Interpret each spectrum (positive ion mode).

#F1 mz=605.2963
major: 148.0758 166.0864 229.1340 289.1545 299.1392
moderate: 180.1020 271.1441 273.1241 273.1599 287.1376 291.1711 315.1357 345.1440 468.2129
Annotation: Likely formula C33H40N4O7 ([M+H]+, ion C33H41N4O7+). Confidence 0.71. tR 245 s.
Peak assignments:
  468.2129 = C25H30N3O6+
  345.1440 = C18H21N2O5+
  315.1357 = C17H19N2O4+
  299.1392 = C17H19N2O3+
  291.1711 = C16H23N2O3+
  289.1545 = C16H21N2O3+
  273.1599 = C16H21N2O2+
  273.1241 = C15H17N2O3+
  271.1441 = C16H19N2O2+
  229.1340 = C14H17N2O+
  180.1020 = C10H14NO2+
  166.0864 = C9H12NO2+
  148.0758 = C9H10NO+

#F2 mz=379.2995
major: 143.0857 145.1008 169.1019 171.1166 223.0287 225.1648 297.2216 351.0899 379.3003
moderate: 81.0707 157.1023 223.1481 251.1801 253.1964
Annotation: Small ions: 171.1166 C13H15+, 169.1019 C13H13+, 143.0857 C11H11+. tR 246 s.

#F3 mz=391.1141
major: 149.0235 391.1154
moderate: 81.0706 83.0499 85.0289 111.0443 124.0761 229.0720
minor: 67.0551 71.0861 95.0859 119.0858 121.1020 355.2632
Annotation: Tentative composition C18H19N2O8+. This spectrum alone may not be enough to confirm it. Confidence 0.54. tR 246 s.
Structure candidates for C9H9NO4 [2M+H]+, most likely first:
  m-Hydroxyhippuric acid, O=C(O)CNC(=O)c1cccc(O)c1: 17%
  Salicyluric acid, O=C(O)CNC(=O)c1ccccc1O: 8%
  4-Hydroxyhippuric acid, O=C(O)CNC(=O)c1ccc(O)cc1: 8%
  not listed: 67%
Peak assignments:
  391.1154 = C18H19N2O8+ precursor
  229.0720 = C10H13O6+
  149.0235 = C8H5O3+
  124.0761 = C7H10NO+
  121.1020 = C9H13+
  119.0858 = C9H11+
  111.0443 = C6H7O2+
  95.0859 = C7H11+
  85.0289 = C4H5O2+
  83.0499 = C5H7O+
  81.0706 = C6H9+
  71.0861 = C5H11+
  67.0551 = C5H7+

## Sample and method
Sample origin: Homo sapiens
Acquired on: Q Exactive
Time: visit T2
Clinical group: rheumatoid arthritis
Material: feces
Treatment: anti-inflammatory diet
Extract: methanol-water (1:1)
Method: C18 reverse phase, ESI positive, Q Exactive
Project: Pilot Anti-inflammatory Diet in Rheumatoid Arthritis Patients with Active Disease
